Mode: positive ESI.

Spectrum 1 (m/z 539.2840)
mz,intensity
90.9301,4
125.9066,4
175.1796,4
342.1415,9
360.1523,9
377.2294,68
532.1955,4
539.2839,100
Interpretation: Ion formula probably C26H44NaO10+. This scan alone may not settle the call. Estimated probability 0.89. Retention 317 s.
Peak formulas, by exact mass: 377.2294 C20H34NaO5+ | 539.2839 C26H44NaO10+ precursor

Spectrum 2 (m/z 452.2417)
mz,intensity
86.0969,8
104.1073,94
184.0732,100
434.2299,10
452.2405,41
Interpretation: Ion C20H39NO8P+, likely [M+H]+ of C20H38NO8P; structure open. Estimated probability 0.84. Retention 318 s.
Peak formulas, by exact mass: 86.0969 C5H12N+ | 104.1073 C5H14NO+ | 184.0732 C5H15NO4P+ | 434.2299 C20H37NO7P+ (loss of H2O) | 452.2405 C20H39NO8P+ precursor

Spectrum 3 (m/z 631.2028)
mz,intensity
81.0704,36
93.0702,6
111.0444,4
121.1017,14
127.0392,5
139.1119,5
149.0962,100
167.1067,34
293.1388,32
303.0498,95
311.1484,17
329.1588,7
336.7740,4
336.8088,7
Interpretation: [M+H]+ of C31H34O14; a weak lead is Cypellogin A, CC(C)(O)C1CC=C(C(=O)OCC2OC(Oc3c(-c4ccc(O)c(O)c4)oc4cc(O)cc(O)c4c3=O)C(O)C(O)C2O)CC1 or something close to it. Estimated probability 0.52. Retention 319 s.
Ranked candidates for C31H34O14 [M+H]+: Cypellogin A, CC(C)(O)C1CC=C(C(=O)OCC2OC(Oc3c(-c4ccc(O)c(O)c4)oc4cc(O)cc(O)c4c3=O)C(O)C(O)C2O)CC1: 27% | CC(C)(O)C1CC=C(C(=O)OCC2OC(Oc3ccc(-c4oc5cc(O)cc(O)c5c(=O)c4O)cc3O)C(O)C(O)C2O)CC1: 10% | something else: 63%
Peak formulas, by exact mass: 81.0704 C6H9+ | 93.0702 C7H9+ | 111.0444 C6H7O2+ | 121.1017 C9H13+ | 127.0392 C6H7O3+ | 139.1119 C9H15O+ | 149.0962 C10H13O+ | 167.1067 C10H15O2+ | 293.1388 C16H21O5+ | 303.0498 C15H11O7+ | 311.1484 C16H23O6+ | 329.1588 C16H25O7+

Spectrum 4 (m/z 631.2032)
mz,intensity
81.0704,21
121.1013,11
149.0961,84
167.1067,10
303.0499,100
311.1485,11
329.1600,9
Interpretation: [M+H]+ of C31H34O14; a weak lead is Cypellogin A, CC(C)(O)C1CC=C(C(=O)OCC2OC(Oc3c(-c4ccc(O)c(O)c4)oc4cc(O)cc(O)c4c3=O)C(O)C(O)C2O)CC1 or something close to it. Likely class: Flavonoids. Estimated probability 0.52. Retention 321 s.
Ranked candidates for C31H34O14 [M+H]+: Cypellogin A, CC(C)(O)C1CC=C(C(=O)OCC2OC(Oc3c(-c4ccc(O)c(O)c4)oc4cc(O)cc(O)c4c3=O)C(O)C(O)C2O)CC1: 27% | CC(C)(O)C1CC=C(C(=O)OCC2OC(Oc3ccc(-c4oc5cc(O)cc(O)c5c(=O)c4O)cc3O)C(O)C(O)C2O)CC1: 10% | something else: 63%
Peak formulas, by exact mass: 81.0704 C6H9+ | 121.1013 C9H13+ | 149.0961 C10H13O+ | 167.1067 C10H15O2+ | 303.0499 C15H11O7+ | 311.1485 C16H23O6+ | 329.1600 C16H25O7+

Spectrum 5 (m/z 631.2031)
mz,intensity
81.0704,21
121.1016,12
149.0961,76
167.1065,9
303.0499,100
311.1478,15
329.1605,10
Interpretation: [M+H]+ of C31H34O14; a weak lead is Cypellogin A, CC(C)(O)C1CC=C(C(=O)OCC2OC(Oc3c(-c4ccc(O)c(O)c4)oc4cc(O)cc(O)c4c3=O)C(O)C(O)C2O)CC1 or something close to it. Estimated probability 0.52. Retention 322 s.
Ranked candidates for C31H34O14 [M+H]+: Cypellogin A, CC(C)(O)C1CC=C(C(=O)OCC2OC(Oc3c(-c4ccc(O)c(O)c4)oc4cc(O)cc(O)c4c3=O)C(O)C(O)C2O)CC1: 27% | CC(C)(O)C1CC=C(C(=O)OCC2OC(Oc3ccc(-c4oc5cc(O)cc(O)c5c(=O)c4O)cc3O)C(O)C(O)C2O)CC1: 10% | something else: 63%
Peak formulas, by exact mass: 81.0704 C6H9+ | 121.1016 C9H13+ | 149.0961 C10H13O+ | 167.1065 C10H15O2+ | 303.0499 C15H11O7+ | 311.1478 C16H23O6+ | 329.1605 C16H25O7+

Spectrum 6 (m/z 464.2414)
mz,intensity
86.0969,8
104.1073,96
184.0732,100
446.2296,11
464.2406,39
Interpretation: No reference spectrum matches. Formula candidates: C21H39NO8P+ (score 0.83, explains 100%); C26H35NNaO5+ (score 0.08, explains 100%). The first would be C21H38NO8P as [M+H]+. If C21H39NO8P+: main product ions: 446.2296 C21H37NO7P+, 184.0732 C5H15NO4P+, 104.1073 C5H14NO+, 86.0969 C5H12N+. Losses from the precursor: H2O to 446.2296. Retention 328 s.

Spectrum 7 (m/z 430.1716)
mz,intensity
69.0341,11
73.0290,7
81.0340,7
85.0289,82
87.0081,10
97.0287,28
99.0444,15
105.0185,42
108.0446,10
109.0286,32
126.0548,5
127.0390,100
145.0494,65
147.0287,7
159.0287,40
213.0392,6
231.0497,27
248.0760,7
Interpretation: [M+NH4]+ of C19H24O10; a weak lead is C=CCc1ccc(OC2OC(COC(=O)CC(=O)O)C(O)C(O)C2O)c(OC)c1 or something close to it. Estimated probability 0.50. Retention 329 s.
Ranked candidates for C19H24O10 [M+NH4]+: C=CCc1ccc(OC2OC(COC(=O)CC(=O)O)C(O)C(O)C2O)c(OC)c1: 26% | something else: 74%
Peak formulas, by exact mass: 69.0341 C4H5O+ | 73.0290 C3H5O2+ | 81.0340 C5H5O+ | 85.0289 C4H5O2+ | 87.0081 C3H3O3+ | 97.0287 C5H5O2+ | 99.0444 C5H7O2+ | 105.0185 C3H5O4+ | 109.0286 C6H5O2+ | 127.0390 C6H7O3+ | 145.0494 C6H9O4+ | 147.0287 C5H7O5+ | 159.0287 C6H7O5+ | 213.0392 C9H9O6+ | 231.0497 C9H11O7+ | 248.0760 C9H14NO7+

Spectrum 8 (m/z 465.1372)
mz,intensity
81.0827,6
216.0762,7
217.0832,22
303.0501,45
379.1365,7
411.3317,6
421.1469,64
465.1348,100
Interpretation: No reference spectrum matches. No formula scored well. Losses from the precursor: CO2 to 421.1469, C3H2O3 to 379.1365. Retention 331 s.

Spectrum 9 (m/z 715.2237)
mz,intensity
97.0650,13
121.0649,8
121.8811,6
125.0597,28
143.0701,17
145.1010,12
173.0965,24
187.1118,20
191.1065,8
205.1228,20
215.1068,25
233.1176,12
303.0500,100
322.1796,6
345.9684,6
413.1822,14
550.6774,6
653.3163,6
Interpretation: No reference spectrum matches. Formula candidates: C35H39O16+ (score 0.79, explains 81%). The first would be C35H38O16 as [M+H]+. If C35H39O16+: fragment formulas: 413.1822 C20H29O9+, 303.0500 C15H11O7+, 233.1176 C14H17O3+, 215.1068 C14H15O2+, 205.1228 C13H17O2+, 191.1065 C12H15O2+, 187.1118 C13H15O+, 173.0965 C12H13O+, 145.1010 C11H13+, 143.0701 C7H11O3+, 125.0597 C7H9O2+, 121.0649 C8H9O+, 97.0650 C6H9O+. Retention 339 s.

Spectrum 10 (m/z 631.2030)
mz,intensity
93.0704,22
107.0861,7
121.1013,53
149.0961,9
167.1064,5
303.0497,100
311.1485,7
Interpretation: [M+H]+ of C31H34O14; a weak lead is Cypellogin A, CC(C)(O)C1CC=C(C(=O)OCC2OC(Oc3c(-c4ccc(O)c(O)c4)oc4cc(O)cc(O)c4c3=O)C(O)C(O)C2O)CC1 or something close to it. Estimated probability 0.52. Retention 340 s.
Ranked candidates for C31H34O14 [M+H]+: Cypellogin A, CC(C)(O)C1CC=C(C(=O)OCC2OC(Oc3c(-c4ccc(O)c(O)c4)oc4cc(O)cc(O)c4c3=O)C(O)C(O)C2O)CC1: 14% | C=CC(C)(O)CCC=C(C)C(=O)OCC1OC(Oc2c(-c3ccc(O)c(O)c3)oc3cc(O)cc(O)c3c2=O)C(O)C(O)C1O (in silico): 5% | something else: 81%
Peak formulas, by exact mass: 93.0704 C7H9+ | 107.0861 C8H11+ | 121.1013 C9H13+ | 149.0961 C10H13O+ | 167.1064 C10H15O2+ | 303.0497 C15H11O7+ | 311.1485 C16H23O6+

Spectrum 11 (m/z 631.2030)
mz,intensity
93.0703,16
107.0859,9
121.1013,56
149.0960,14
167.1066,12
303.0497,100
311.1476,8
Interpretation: [M+H]+ of C31H34O14; a weak lead is Cypellogin A, CC(C)(O)C1CC=C(C(=O)OCC2OC(Oc3c(-c4ccc(O)c(O)c4)oc4cc(O)cc(O)c4c3=O)C(O)C(O)C2O)CC1 or something close to it. Estimated probability 0.52. Retention 340 s.
Ranked candidates for C31H34O14 [M+H]+: Cypellogin A, CC(C)(O)C1CC=C(C(=O)OCC2OC(Oc3c(-c4ccc(O)c(O)c4)oc4cc(O)cc(O)c4c3=O)C(O)C(O)C2O)CC1: 14% | C=CC(C)(O)CCC=C(C)C(=O)OCC1OC(Oc2c(-c3ccc(O)c(O)c3)oc3cc(O)cc(O)c3c2=O)C(O)C(O)C1O (in silico): 5% | something else: 81%
Peak formulas, by exact mass: 93.0703 C7H9+ | 107.0859 C8H11+ | 121.1013 C9H13+ | 149.0960 C10H13O+ | 167.1066 C10H15O2+ | 303.0497 C15H11O7+ | 311.1476 C16H23O6+

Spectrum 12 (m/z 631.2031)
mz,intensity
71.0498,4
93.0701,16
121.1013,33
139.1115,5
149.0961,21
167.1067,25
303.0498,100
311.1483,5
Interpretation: [M+H]+ of C31H34O14; a weak lead is Cypellogin A, CC(C)(O)C1CC=C(C(=O)OCC2OC(Oc3c(-c4ccc(O)c(O)c4)oc4cc(O)cc(O)c4c3=O)C(O)C(O)C2O)CC1 or something close to it. Likely class: Flavonoids. Estimated probability 0.52. Retention 341 s.
Ranked candidates for C31H34O14 [M+H]+: Cypellogin A, CC(C)(O)C1CC=C(C(=O)OCC2OC(Oc3c(-c4ccc(O)c(O)c4)oc4cc(O)cc(O)c4c3=O)C(O)C(O)C2O)CC1: 27% | CC(C)(O)C1CC=C(C(=O)OCC2OC(Oc3ccc(-c4oc5cc(O)cc(O)c5c(=O)c4O)cc3O)C(O)C(O)C2O)CC1: 10% | something else: 63%
Peak formulas, by exact mass: 71.0498 C4H7O+ | 93.0701 C7H9+ | 121.1013 C9H13+ | 139.1115 C9H15O+ | 149.0961 C10H13O+ | 167.1067 C10H15O2+ | 303.0498 C15H11O7+ | 311.1483 C16H23O6+

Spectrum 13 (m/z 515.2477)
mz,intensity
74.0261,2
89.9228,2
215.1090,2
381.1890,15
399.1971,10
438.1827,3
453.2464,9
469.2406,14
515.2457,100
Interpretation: Ion formula probably C23H40NaO11+. This ion alone may not settle the call. Estimated probability 0.71. Retention 344 s.
Peak formulas, by exact mass: 381.1890 C18H30NaO7+ | 453.2464 C22H38NaO8+ (loss of CH2O3) | 469.2406 C22H38NaO9+ (loss of CH2O2) | 515.2457 C23H40NaO11+ precursor

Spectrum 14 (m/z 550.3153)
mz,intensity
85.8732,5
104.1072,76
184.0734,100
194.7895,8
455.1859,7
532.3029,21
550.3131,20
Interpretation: Tentatively the lipid LPC 18:3;O2 (C26H48NO9P, [M+H]+). Estimated probability 0.76. Retention 346 s.
Peak formulas, by exact mass: 104.1072 C5H14NO+ | 184.0734 C5H15NO4P+ | 532.3029 C26H47NO8P+ (loss of H2O) | 550.3131 C26H49NO9P+ precursor

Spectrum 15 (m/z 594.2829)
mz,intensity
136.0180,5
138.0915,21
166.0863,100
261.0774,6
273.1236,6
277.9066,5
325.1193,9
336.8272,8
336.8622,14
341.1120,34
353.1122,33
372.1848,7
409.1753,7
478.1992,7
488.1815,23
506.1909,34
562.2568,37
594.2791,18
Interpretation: Ion formula probably C32H40N3O8+. Estimated probability 0.55. Retention 353 s.
Peak formulas, by exact mass: 138.0915 C8H12NO+ | 166.0863 C9H12NO2+ | 261.0774 C14H13O5+ | 273.1236 C15H17N2O3+ | 325.1193 C18H17N2O4+ | 341.1120 C18H17N2O5+ | 353.1122 C19H17N2O5+ | 409.1753 C23H25N2O5+ | 488.1815 C29H28O7+• | 506.1909 C27H28N3O7+ (loss of C5H12O) | 562.2568 C31H36N3O7+ (loss of CH4O) | 594.2791 C32H40N3O8+ precursor

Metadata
Sample origin: Ephedra viridis
MS platform: Orbitrap Fusion
Setting: botanical garden, adult live plants
Material: leaf
Title: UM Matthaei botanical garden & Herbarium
